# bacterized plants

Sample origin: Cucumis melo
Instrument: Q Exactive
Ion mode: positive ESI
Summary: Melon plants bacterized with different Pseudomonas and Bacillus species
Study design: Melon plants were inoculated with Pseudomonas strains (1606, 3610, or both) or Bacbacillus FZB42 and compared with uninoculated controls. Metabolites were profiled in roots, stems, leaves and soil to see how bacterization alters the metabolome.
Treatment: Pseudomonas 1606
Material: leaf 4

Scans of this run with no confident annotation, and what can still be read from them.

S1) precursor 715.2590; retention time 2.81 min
299.1004  2; 321.1216  10 "C17H18N2NaO3+"; 327.0955  19 "C15H16N2NaO5+"; 341.1112  89 "C16H18N2NaO5+"; 358.1144  30 "C15H20NO9+"; 359.1217  100 "C16H20N2NaO6+"; 379.1270  15 "C19H20N2NaO5+"; 380.1344  93 "C18H22NO8+"; 381.1424  7 "C19H22N2NaO5+"; 683.2338  6 "C34H36N4NaO10+"; 715.2611  16 "precursor"
Assignment: Best ion formula, uncertain: C35H40N4NaO11+.

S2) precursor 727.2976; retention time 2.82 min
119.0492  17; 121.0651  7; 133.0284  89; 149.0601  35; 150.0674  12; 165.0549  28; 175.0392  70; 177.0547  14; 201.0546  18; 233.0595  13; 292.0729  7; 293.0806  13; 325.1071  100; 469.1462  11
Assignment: Low-mass fragments fit 121.0651 C8H9O+. Formula candidates: C39H43N4O10+ (score 0.10, explains 96%). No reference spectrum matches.

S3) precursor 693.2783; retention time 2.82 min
166.0866  2; 172.0394  3; 204.0657  18 "C11H10NO3+"; 255.1132  4 "C15H15N2O2+"; 259.1076  45 "C14H15N2O3+"; 273.1233  6 "C15H17N2O3+"; 283.1075  3; 301.1180  91 "C16H17N2O4+"; 319.1289  100 "C16H19N2O5+"; 325.1186  5 "C18H17N2O4+"; 337.1393  15 "C16H21N2O6+"; 371.1241  4 "C19H19N2O6+"
Assignment: C35H41N4O11+; most likely C35H40N4O11 as [M+H]+. No structure assigned.

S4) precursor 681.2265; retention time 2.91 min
145.0284  24 "C9H5O2+"; 146.0596  31 "C9H8NO+"; 163.0391  100 "C9H7O3+"; 166.0864  17 "C9H12NO2+"; 172.0393  9 "C10H6NO2+"; 177.0552  47 "C10H9O3+"; 190.0499  10 "C10H8NO3+"; 204.0657  93 "C11H10NO3+"; 259.1082  34 "C14H15N2O3+"; 301.1181  87 "C16H17N2O4+"; 319.1291  86 "C16H19N2O5+"; 325.1188  10 "C18H17N2O4+"; 337.1412  7; 357.1447  7 "C19H21N2O5+"
Assignment: Best ion formula, uncertain: C34H37N2O13+.

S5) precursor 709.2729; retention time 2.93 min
166.0865  3; 172.0395  14 "C10H6NO2+"; 190.0500  3; 204.0658  100 "C11H10NO3+"; 230.1051  3; 258.1000  3; 271.1079  3; 272.1157  4; 287.1026  4; 300.1104  7; 318.1212  10 "C16H18N2O5+•"; 325.1184  16 "C18H17N2O4+"; 343.1295  3; 357.1450  10 "C19H21N2O5+"
Assignment: Best ion formula, uncertain: C35H41N4O12+.
Candidates for C35H40N4O12 [M+H]+, with the chance of each: COC(=O)C1C(=O)c2c([nH]c(Cc3[nH]c(C=O)c(C)c3CCO)c2C)C1c1[nH]c(CC2NC(=O)C(C(O)CO)=C2C(=O)O)c(C)c1CCC(=O)O (in silico): 12%; other: 88%

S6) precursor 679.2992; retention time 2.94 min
138.0915  18 "C8H12NO+"; 166.0865  53 "C9H12NO2+"; 204.0660  31 "C11H10NO3+"; 293.1295  18 "C18H17N2O2+"; 297.1235  25 "C17H17N2O3+"; 299.1388  26 "C17H19N2O3+"; 309.1233  13 "C18H17N2O3+"; 315.1341  26 "C17H19N2O4+"; 325.1185  44 "C18H17N2O4+"; 337.1185  100 "C19H17N2O4+"; 464.2211  38; 490.1981  71 "C27H28N3O6+"; 522.2241  36 "C28H32N3O7+"; 647.2731  19 "C34H39N4O9+"
Assignment: [M+H]+ of C35H42N4O10; best candidate, uncertain: Hv-NCC-1, COC(=O)C1C(=O)c2c([nH]c(Cc3[nH]c(C=O)c(C)c3CCO)c2C)C1c1[nH]c(CC2NC(=O)C(C(O)CO)=C2C)c(C)c1CCC(=O)O. Likely class: Tetrapyrroles and derivatives.
Candidates for C35H42N4O10 [M+H]+, with the chance of each: Hv-NCC-1, COC(=O)C1C(=O)c2c([nH]c(Cc3[nH]c(C=O)c(C)c3CCO)c2C)C1c1[nH]c(CC2NC(=O)C(C(O)CO)=C2C)c(C)c1CCC(=O)O: 55%; other: 45%

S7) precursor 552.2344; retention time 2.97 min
138.0914  8 "C8H12NO+"; 166.0864  9 "C9H12NO2+"; 279.1124  6 "C17H15N2O2+"; 294.0999  4; 311.1021  4 "C17H15N2O4+"; 327.1343  6 "C18H19N2O4+"; 335.1027  14 "C19H15N2O4+"; 339.1344  60 "C19H19N2O4+"; 354.1216  9; 355.1293  28 "C19H19N2O5+"; 367.1293  67 "C20H19N2O5+"; 488.1818  17 "C27H26N3O6+"; 492.2137  10 "C27H30N3O6+"; 520.2084  100 "C28H30N3O7+"
Assignment: C29H34N3O8+; most likely C29H33N3O8 as [M+H]+. No structure assigned. Likely class: Tetrapyrroles and derivatives.

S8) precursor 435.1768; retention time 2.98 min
136.0760  47 "C8H10NO+"; 255.1129  14 "C15H15N2O2+"; 259.1079  42 "C14H15N2O3+"; 283.1070  18 "C16H15N2O3+"; 287.1027  13 "C15H15N2O4+"; 311.1022  79; 315.1335  32 "C17H19N2O4+"; 325.1177  12 "C18H17N2O4+"; 339.0983  69 "C18H15N2O5+"; 343.1289  46 "C18H19N2O5+"; 353.1139  12 "C19H17N2O5+"; 371.1242  100 "C19H19N2O6+"; 385.1402  13 "C20H21N2O6+"; 403.1507  70 "C20H23N2O7+"
Assignment: C21H27N2O8+; most likely C21H26N2O8 as [M+H]+. No structure assigned.

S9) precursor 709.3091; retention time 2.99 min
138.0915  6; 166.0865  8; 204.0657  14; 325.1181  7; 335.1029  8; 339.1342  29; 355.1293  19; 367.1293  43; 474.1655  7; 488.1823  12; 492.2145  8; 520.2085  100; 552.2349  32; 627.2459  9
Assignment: Low-mass fragments fit 138.0915 C8H12NO+. Formula candidates: C36H45N4O11+ (score 0.11, explains 100%). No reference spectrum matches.

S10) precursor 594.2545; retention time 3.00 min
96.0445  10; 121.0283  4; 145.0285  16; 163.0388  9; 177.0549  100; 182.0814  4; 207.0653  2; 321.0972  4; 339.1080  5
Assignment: Formula candidates: C29H40NO12+ (score 0.57, explains 94%). The first would be C29H36O12 as [M+NH4]+. Assuming C29H40NO12+: fragments: 339.1080 C16H19O8+, 321.0972 C16H17O7+, 177.0549 C10H9O3+, 163.0388 C9H7O3+, 145.0285 C9H5O2+. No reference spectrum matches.

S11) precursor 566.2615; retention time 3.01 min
107.0857  7 "C8H11+"; 133.0650  12 "C9H9O+"; 135.0440  3; 145.0287  4; 147.1171  7 "C11H15+"; 163.0392  100 "C9H7O3+"; 177.0548  3; 181.0496  5 "C9H9O4+"; 189.1275  16 "C13H17O+"; 191.1433  19 "C13H19O+"; 207.1385  7 "C13H19O2+"; 225.1483  5 "C13H21O3+"; 307.0811  4 "C15H15O7+"; 325.0907  5
Assignment: [M+NH4]+ of C28H36O11; a weak lead is CC(=O)C=CC1=C(C)C(O)C(OC2OC(COC(=O)C=Cc3ccc(O)c(O)c3)C(O)C(O)C2O)CC1(C)C or something close to it.
Candidates for C28H36O11 [M+NH4]+, with the chance of each: CC(=O)C=CC1=C(C)C(O)C(OC2OC(COC(=O)C=Cc3ccc(O)c(O)c3)C(O)C(O)C2O)CC1(C)C: 27%; CC1=CC(=O)CC(C)(C)C1(O)C=CC(C)OC1OC(COC(=O)C=Cc2ccc(O)c(O)c2)C(O)C(O)C1O: 25%; other: 48%

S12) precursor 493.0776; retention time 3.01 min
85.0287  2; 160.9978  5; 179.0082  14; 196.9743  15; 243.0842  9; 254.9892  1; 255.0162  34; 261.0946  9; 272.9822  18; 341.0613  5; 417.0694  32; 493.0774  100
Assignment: Low-mass fragments fit 85.0287 C4H5O2+. Formula candidates: C23H19ClN2NaO7+ (score 0.16, explains 97%). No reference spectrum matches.

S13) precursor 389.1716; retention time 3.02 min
138.0917  2; 166.0865  4; 172.0394  25 "C10H6NO2+"; 204.0658  100 "C11H10NO3+"; 357.1451  14 "C19H21N2O5+"
Assignment: C20H25N2O6+; most likely C20H24N2O6 as [M+H]+. No structure assigned.

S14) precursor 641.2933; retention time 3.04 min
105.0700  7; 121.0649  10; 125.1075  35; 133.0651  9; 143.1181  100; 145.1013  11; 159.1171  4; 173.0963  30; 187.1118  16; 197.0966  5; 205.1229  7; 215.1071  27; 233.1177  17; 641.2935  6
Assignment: Low-mass fragments fit 145.1013 C11H13+, 143.1181 C7H15N2O+, 125.1075 C7H13N2+, 121.0649 C8H9O+, 105.0700 C8H9+. Formula candidates: C30H45N2O13+ (score 0.21, explains 100%). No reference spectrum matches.

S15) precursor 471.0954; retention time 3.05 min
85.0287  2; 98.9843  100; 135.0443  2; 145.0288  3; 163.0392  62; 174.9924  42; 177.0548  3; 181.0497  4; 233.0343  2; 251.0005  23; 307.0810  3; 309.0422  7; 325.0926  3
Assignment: Formula candidates: C18H26NaO9P2+ (score 0.21, explains 100%). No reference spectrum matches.

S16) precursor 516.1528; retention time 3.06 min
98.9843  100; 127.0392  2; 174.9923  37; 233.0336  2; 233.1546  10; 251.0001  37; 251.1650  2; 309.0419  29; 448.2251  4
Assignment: No confident formula. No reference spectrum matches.

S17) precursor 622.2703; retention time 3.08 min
105.0700  22 "C8H9+"; 121.0649  27 "C8H9O+"; 133.0649  29 "C9H9O+"; 145.1014  33 "C11H13+"; 159.1171  7 "C12H15+"; 173.0965  100 "C12H13O+"; 177.0548  17 "C10H9O3+"; 187.1115  38 "C13H15O+"; 197.0962  17 "C14H13O+"; 205.1220  27 "C13H17O2+"; 215.1069  100 "C14H15O2+"; 233.1175  72 "C14H17O3+"; 337.1281  23 "C17H21O7+"; 355.1397  7 "C17H23O8+"
Assignment: Best ion formula, uncertain: C27H44NO15+.

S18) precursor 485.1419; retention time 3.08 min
104.0634  5; 163.0392  12 "C9H7O3+"; 248.7480  6; 321.3946  6; 350.7720  6; 399.1422  12 "C20H24NaO7+"; 415.0634  7 "C18H16NaO10+"; 423.7996  6; 441.1524  39 "C22H26NaO8+"; 485.1408  100 "precursor"
Assignment: Best ion formula, uncertain: C23H26NaO10+.
Candidates for C23H26O10 [M+Na]+, with the chance of each: COc1cc(O)c2c(c1)C1OC1CC(OC(C)=O)C(OC(C)=O)C(=O)C=CCC(C)OC2=O: 14%; other: 86%

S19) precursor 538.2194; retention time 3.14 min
110.0966  20 "C7H12N+"; 120.0808  12 "C8H10N+"; 138.0914  48 "C8H12NO+"; 166.0865  100 "C9H12NO2+"; 172.0395  19 "C10H6NO2+"; 190.0500  11 "C10H8NO3+"; 204.0660  15 "C11H10NO3+"; 278.0656  11 "C13H12NO6+"; 293.0920  11 "C17H13N2O3+"; 325.1186  26 "C18H17N2O4+"; 335.1023  12 "C19H15N2O4+"; 341.1138  30 "C18H17N2O5+"; 353.1136  26 "C19H17N2O5+"; 506.1925  42 "C27H28N3O7+"
Assignment: C28H32N3O8+; most likely C28H31N3O8 as [M+H]+. No structure assigned.

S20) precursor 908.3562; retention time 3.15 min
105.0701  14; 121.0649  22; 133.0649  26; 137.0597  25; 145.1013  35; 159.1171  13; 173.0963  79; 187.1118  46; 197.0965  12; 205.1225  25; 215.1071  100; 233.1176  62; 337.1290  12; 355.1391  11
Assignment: Low-mass fragments fit 159.1171 C12H15+, 145.1013 C11H13+, 121.0649 C8H9O+, 105.0701 C8H9+. No confident formula. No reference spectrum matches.

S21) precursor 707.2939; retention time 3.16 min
166.0860  14 "C9H12NO2+"; 259.1078  25 "C14H15N2O3+"; 301.1181  57 "C16H17N2O4+"; 333.1445  59 "C17H21N2O5+"; 339.1356  15 "C22H17N3O+•"; 397.1400  18 "C21H21N2O6+"; 454.1391  13 "C26H20N3O5+"; 472.1479  17 "C23H24N2O9+•"; 478.1980  11 "C26H28N3O6+"; 518.1924  24 "C28H28N3O7+"; 550.2189  100 "C29H32N3O8+"; 551.2267  25; 568.2289  22 "C29H34N3O9+"; 657.2549  11 "C35H37N4O9+"
Assignment: C36H43N4O11+; most likely C36H42N4O11 as [M+H]+. No structure assigned.

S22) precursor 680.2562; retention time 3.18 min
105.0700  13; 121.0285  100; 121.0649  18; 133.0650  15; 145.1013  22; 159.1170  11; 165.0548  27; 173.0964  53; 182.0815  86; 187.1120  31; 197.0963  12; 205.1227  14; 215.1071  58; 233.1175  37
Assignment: Formula candidates: C32H42NO15+ (score 0.77, explains 100%). The first would be C32H38O15 as [M+NH4]+. Assuming C32H42NO15+: fragments: 233.1175 C14H17O3+, 215.1071 C14H15O2+, 205.1227 C13H17O2+, 197.0963 C14H13O+, 187.1120 C13H15O+, 182.0815 C9H12NO3+, 173.0964 C12H13O+, 165.0548 C9H9O3+, 159.1170 C12H15+, 145.1013 C11H13+, 133.0650 C9H9O+, 121.0649 C8H9O+, 121.0285 C7H5O2+, 105.0700 C8H9+. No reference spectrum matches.

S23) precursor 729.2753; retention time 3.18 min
329.0897  51 "C18H14N2NaO3+"; 355.1294  8 "C19H19N2O5+"; 373.1376  23 "C17H22N2NaO6+"; 482.1695  100 "C26H25N3NaO5+"; 484.1870  9; 497.1925  37; 514.1920  18; 526.1578  9 "C27H25N3NaO7+"; 540.1780  37; 541.1833  80; 558.1846  45 "C28H29N3NaO8+"; 572.2012  28; 573.2092  97; 729.2748  44 "precursor"
Assignment: C36H42N4NaO11+; most likely C36H42N4O11 as [M+Na]+. No structure assigned. Another ion of the same compound would help confirm this.

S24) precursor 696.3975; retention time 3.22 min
111.0807  44 "C7H11O+"; 113.0599  25 "C6H9O2+"; 123.0806  11 "C8H11O+"; 139.0750  13 "C8H11O2+"; 145.1014  29 "C11H13+"; 159.1164  10 "C12H15+"; 165.0913  14 "C10H13O2+"; 173.0965  25 "C12H13O+"; 177.0548  30 "C10H9O3+"; 215.1069  27 "C14H15O2+"; 369.2054  12 "C23H29O4+"; 463.2837  23; 481.2955  100; 499.3055  63 "C30H43O6+"
Assignment: Composition C36H58NO12+; not identified further. Likely class: Steroids and steroid derivatives.

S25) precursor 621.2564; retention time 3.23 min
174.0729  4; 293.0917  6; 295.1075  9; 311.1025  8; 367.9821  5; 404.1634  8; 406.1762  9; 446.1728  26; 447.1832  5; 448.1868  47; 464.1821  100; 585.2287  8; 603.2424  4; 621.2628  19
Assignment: No confident formula. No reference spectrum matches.

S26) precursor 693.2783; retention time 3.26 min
136.0757  12 "C8H10NO+"; 218.0816  66 "C12H12NO3+"; 236.0921  20 "C12H14NO4+"; 246.0762  7 "C13H12NO4+"; 250.1076  100 "C13H16NO4+"; 287.1024  35 "C15H15N2O4+"; 305.1130  50 "C15H17N2O5+"; 321.1231  9 "C19H17N2O3+"; 339.1345  34 "C19H19N2O4+"; 351.0979  12 "C19H15N2O5+"; 357.1451  15 "C19H21N2O5+"; 371.1604  14 "C20H23N2O5+"; 504.1770  22 "C27H26N3O7+"; 536.2042  19 "C28H30N3O8+"
Assignment: Best ion formula, uncertain: C35H41N4O11+. Another ion of the same compound would help confirm this.

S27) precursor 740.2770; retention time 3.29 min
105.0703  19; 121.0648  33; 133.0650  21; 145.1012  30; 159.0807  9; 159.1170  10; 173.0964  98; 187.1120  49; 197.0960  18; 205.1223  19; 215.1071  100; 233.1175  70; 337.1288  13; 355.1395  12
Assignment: Formula candidates: C34H46NO17+ (score 0.83, explains 100%). The first would be C34H42O17 as [M+NH4]+. Assuming C34H46NO17+: main product ions: 355.1395 C17H23O8+, 337.1288 C17H21O7+, 233.1175 C14H17O3+, 215.1071 C14H15O2+, 205.1223 C13H17O2+, 197.0960 C14H13O+, 187.1120 C13H15O+, 173.0964 C12H13O+, 159.1170 C12H15+, 159.0807 C11H11O+, 145.1012 C11H13+, 133.0650 C9H9O+, 121.0648 C8H9O+, 105.0703 C8H9+. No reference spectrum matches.

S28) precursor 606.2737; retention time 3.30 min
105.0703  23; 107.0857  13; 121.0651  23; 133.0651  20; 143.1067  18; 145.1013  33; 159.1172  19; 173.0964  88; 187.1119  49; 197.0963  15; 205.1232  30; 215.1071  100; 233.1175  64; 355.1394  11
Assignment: Low-mass fragments fit 159.1172 C12H15+, 145.1013 C11H13+, 143.1067 C8H15O2+, 121.0651 C8H9O+, 107.0857 C8H11+, 105.0703 C8H9+. Formula candidates: C31H44NO9S+ (score 0.23, explains 94%). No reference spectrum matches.

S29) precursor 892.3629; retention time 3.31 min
105.0699  30 "C8H9+"; 121.0652  26 "C8H9O+"; 131.0497  37 "C9H7O+"; 133.0647  37 "C9H9O+"; 137.0598  9 "C8H9O2+"; 145.1016  33 "C11H13+"; 159.1170  9 "C12H15+"; 161.0600  54 "C10H9O2+"; 163.0756  18 "C10H11O2+"; 173.0963  68 "C12H13O+"; 187.1120  37 "C13H15O+"; 205.1231  14 "C13H17O2+"; 215.1070  100 "C14H15O2+"; 233.1173  57 "C14H17O3+"
Assignment: Best ion formula, uncertain: C43H58NO19+.
